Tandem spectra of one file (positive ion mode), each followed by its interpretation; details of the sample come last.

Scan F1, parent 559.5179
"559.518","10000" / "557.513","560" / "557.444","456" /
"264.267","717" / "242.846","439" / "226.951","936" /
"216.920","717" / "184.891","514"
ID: Reads as inorganic or metal-containing ion. A better scan would help confirm this. tR 639 s.

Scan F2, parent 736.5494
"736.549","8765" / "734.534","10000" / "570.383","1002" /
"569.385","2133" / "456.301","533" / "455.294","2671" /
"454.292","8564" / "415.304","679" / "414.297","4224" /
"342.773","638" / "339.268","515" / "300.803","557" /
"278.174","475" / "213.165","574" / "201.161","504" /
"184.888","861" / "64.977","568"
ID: Best ion formula, uncertain: C44H75NNaO6+. A better scan would help confirm this. tR 593 s.

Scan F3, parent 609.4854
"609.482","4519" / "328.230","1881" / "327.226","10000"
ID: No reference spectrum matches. Candidate ion formulas, none certain: C33H70O7P+, score 0.16. tR 683 s.

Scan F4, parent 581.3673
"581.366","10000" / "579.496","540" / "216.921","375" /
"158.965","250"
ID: The ion is C30H54NaO9+. This ion alone may not settle the call. tR 687 s.

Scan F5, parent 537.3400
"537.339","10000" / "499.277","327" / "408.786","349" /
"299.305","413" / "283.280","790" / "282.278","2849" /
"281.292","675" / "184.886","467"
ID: The ion is C28H50NaO8+. This ion alone may not settle the call. tR 598 s.

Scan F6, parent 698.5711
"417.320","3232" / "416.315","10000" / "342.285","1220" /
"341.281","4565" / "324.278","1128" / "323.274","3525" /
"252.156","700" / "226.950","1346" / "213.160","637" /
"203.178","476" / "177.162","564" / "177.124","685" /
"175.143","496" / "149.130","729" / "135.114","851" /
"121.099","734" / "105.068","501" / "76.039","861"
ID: [M+H]+ of C44H75NO5; a weak lead is CCCCCCCCC=CCCCCCCCC(=O)OC1CCC2(C)C(CCC3C2CCC2(C)C(C(C)CCC(=O)NCC(=O)O)CCC32)C1 or something close to it. Likely class: Steroids and steroid derivatives. tR 661 s.
Fragment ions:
416.315 C26H42NO3+
341.281 C24H37O+
252.156 C14H22NO3+
213.160 C16H21+
203.178 C15H23+
177.162 C13H21+
177.124 C12H17O+
149.130 C11H17+
135.114 C10H15+
121.099 C9H13+
105.068 C8H9+
76.039 C2H6NO2+
Possible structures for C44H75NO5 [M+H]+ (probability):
0.63 CCCCCCCCC=CCCCCCCCC(=O)OC1CCC2(C)C(CCC3C2CCC2(C)C(C(C)CCC(=O)NCC(=O)O)CCC32)C1
0.37 not listed

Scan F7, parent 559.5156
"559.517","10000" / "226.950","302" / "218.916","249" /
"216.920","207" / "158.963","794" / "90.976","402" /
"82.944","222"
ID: The ion is C34H68N2NaO2+. This ion alone may not settle the call. tR 676 s.

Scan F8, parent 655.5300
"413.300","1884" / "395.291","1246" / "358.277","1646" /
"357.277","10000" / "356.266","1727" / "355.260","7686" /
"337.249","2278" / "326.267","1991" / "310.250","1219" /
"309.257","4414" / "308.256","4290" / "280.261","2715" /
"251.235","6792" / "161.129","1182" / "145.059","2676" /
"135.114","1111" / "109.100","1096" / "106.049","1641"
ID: C37H71N2O7+; most likely C37H70N2O7 as [M+H]+. No structure assigned. Likely class: Carboxylic acids and derivatives. tR 604 s.
Fragment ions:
413.300 C22H41N2O5+
357.277 C24H37O2+
355.260 C24H35O2+
337.249 C24H33O+
326.267 C19H36NO3+
310.250 C22H32N+
309.257 C23H33+
308.256 C19H34NO2+
280.261 C18H34NO+
251.235 C17H31O+
145.059 C5H9N2O3+
135.114 C10H15+
109.100 C8H13+
106.049 C3H8NO3+
Possible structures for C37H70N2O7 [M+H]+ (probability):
0.30 CC(C)CCCCCCCCCCCC(=O)OC(CCCCCCCCCCCC(C)C)CC(=O)NCC(=O)NC(CO)C(=O)O
0.14 NAGlySer 15:0/17:0, CCCCCCCCCCCCCCC(=O)OC(CCCCCCCC)CCCCCCCC(=O)NCC(=O)NC(CO)C(=O)O
0.05 CCCC(C)CCCCCCCCCC(CC(=O)NCC(=O)NC(CO)C(=O)O)OC(=O)CCCCCCCCCCCC(C)C
0.51 not listed

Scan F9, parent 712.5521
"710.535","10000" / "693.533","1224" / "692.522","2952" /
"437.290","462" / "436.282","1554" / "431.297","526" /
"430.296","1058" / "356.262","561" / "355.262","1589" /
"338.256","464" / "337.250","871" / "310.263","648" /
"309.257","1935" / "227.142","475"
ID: Best ion formula, uncertain: C44H74NO6+. tR 599 s.

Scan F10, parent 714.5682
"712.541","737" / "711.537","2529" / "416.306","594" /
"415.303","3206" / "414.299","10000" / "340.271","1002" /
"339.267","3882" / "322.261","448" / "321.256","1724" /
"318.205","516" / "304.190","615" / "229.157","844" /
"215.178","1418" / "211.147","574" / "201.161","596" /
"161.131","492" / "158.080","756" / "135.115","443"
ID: C44H76NO6+; most likely C44H75NO6 as [M+H]+. No structure assigned. A better scan would help confirm this. tR 613 s.
Fragment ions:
414.299 C26H40NO3+
339.267 C24H35O+
321.256 C24H33+
318.205 C19H28NO3+
304.190 C18H26NO3+
229.157 C16H21O+
215.178 C16H23+
211.147 C16H19+
201.161 C15H21+
161.131 C12H17+
158.080 C7H12NO3+
135.115 C10H15+
Possible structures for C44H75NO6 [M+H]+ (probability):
0.11 CCCCCCCCC=CCCCCCCCC(=O)OC1CCC2(C)C(CCC3C2CC(O)C2(C)C(C(C)CCC(=O)NCC(=O)O)CCC32)C1 (in silico)
0.89 not listed

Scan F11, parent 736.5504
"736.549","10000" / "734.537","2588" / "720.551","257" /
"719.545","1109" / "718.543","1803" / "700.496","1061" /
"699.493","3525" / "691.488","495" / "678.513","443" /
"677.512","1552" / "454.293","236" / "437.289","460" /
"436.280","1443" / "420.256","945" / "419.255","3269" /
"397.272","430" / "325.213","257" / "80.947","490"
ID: Best ion formula, uncertain: C44H75NNaO6+. A better scan would help confirm this. tR 602 s.

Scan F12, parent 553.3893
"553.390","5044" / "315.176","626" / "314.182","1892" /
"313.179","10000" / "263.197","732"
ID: C30H58NaO5S+; most likely C30H58O5S as [M+Na]+. No structure assigned. tR 589 s.
Possible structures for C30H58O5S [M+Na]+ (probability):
0.37 Didodecyl 3,3'-sulphinylbispropionate, CCCCCCCCCCCCOC(=O)CC[S+]([O-])CCC(=O)OCCCCCCCCCCCC
0.63 not listed

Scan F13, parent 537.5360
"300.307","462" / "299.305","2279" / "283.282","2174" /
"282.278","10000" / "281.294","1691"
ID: [M+H]+ of C34H68N2O2; a weak lead is N-[2-(hexadecanoylamino)ethyl]hexadecanamide, CCCCCCCCCCCCCCCC(=O)NCCNC(=O)CCCCCCCCCCCCCCC or something close to it. Likely class: Fatty Acyls. tR 679 s.
Fragment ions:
299.305 C18H39N2O+
282.278 C18H36NO+
281.294 C18H37N2+
Possible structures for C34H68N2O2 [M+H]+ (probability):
0.68 N-[2-(hexadecanoylamino)ethyl]hexadecanamide, CCCCCCCCCCCCCCCC(=O)NCCNC(=O)CCCCCCCCCCCCCCC
0.32 not listed

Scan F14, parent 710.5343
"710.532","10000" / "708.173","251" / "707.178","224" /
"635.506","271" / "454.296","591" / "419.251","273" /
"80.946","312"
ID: Best ion formula, uncertain: C44H72NO6+. A better scan would help confirm this. tR 609 s.

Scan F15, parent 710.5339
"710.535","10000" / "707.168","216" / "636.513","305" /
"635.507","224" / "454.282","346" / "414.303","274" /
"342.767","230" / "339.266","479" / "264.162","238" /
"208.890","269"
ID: Best ion formula, uncertain: C44H72NO6+. A better scan would help confirm this. tR 610 s.

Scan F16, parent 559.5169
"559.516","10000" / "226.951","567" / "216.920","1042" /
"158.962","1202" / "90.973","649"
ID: The ion is C34H68N2NaO2+. This ion alone may not settle the call. tR 675 s.

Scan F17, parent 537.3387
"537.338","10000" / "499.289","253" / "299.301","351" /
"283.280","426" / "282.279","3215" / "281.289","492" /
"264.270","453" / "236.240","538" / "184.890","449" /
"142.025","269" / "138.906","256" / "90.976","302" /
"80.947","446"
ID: Best ion formula, uncertain: C28H50NaO8+. This ion alone may not settle the call. tR 607 s.

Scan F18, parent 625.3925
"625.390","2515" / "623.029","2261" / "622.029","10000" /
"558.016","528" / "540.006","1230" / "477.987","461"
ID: Best ion formula, uncertain: C32H58NaO10+. This ion alone may not settle the call. Much of the strong signal is not assigned to this ion. tR 634 s.

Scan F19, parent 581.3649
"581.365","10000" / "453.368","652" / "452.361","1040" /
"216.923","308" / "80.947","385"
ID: C30H54NaO9+; most likely C30H54O9 as [M+Na]+. No structure assigned. This ion alone may not settle the call. tR 619 s.

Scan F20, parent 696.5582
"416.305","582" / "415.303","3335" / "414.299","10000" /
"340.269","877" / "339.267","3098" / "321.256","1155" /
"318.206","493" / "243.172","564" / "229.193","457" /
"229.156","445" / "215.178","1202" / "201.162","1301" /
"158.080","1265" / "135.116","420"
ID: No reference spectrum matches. Candidate ion formulas, none certain: C44H74NO5+, score 0.23. tR 601 s.

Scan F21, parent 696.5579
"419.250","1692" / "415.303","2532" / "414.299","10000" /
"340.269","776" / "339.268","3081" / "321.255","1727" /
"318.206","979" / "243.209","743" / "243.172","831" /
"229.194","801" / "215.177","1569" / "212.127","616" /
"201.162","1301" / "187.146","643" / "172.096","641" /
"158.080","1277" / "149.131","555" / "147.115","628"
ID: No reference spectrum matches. Candidate ion formulas, none certain: C44H74NO5+, score 0.20. Small ions: 149.131 C11H17+. tR 602 s.

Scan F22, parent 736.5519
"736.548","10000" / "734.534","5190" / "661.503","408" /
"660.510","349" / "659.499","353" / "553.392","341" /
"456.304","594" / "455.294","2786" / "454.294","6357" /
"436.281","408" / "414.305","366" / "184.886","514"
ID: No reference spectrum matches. Candidate ion formulas, none certain: C46H74NO6+, score 0.10. tR 591 s.

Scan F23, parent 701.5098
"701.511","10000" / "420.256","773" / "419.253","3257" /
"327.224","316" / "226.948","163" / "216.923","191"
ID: Best ion formula, uncertain: C44H70NaO5+. A better scan would help confirm this. tR 650 s.
Fragment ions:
701.511 precursor
327.224 C20H32NaO2+

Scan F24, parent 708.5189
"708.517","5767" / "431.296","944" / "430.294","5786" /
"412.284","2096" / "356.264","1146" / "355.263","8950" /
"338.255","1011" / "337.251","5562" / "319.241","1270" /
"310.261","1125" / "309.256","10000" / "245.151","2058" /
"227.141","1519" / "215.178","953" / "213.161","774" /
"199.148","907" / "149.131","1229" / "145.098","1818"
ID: C42H71NNaO6+; most likely C42H71NO6 as [M+Na]+. No structure assigned. Likely class: Steroids and steroid derivatives. This ion alone may not settle the call. tR 597 s.
Fragment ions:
708.517 precursor
430.294 C26H40NO4+
412.284 C26H38NO3+
355.263 C24H35O2+
337.251 C24H33O+
319.241 C24H31+
309.256 C23H33+
227.141 C16H19O+
215.178 C16H23+
199.148 C15H19+
149.131 C11H17+

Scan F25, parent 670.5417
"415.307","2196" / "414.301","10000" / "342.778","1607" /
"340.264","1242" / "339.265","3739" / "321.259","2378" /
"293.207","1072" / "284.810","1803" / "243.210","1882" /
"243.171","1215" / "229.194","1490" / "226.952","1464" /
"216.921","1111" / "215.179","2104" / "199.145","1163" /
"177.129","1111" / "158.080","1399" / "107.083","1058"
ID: Best ion formula, uncertain: C42H72NO5+. tR 601 s.

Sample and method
Organism or sample type: Homo sapiens
MS platform: maXis
Preparation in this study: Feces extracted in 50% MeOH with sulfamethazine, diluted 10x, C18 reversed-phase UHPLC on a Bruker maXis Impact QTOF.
Method: C18 RP-UHPLC, Bruker maXis Impact
Extract: 50% methanol
Clinical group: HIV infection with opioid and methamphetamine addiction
Material: feces
Treatment: no buffer
Project: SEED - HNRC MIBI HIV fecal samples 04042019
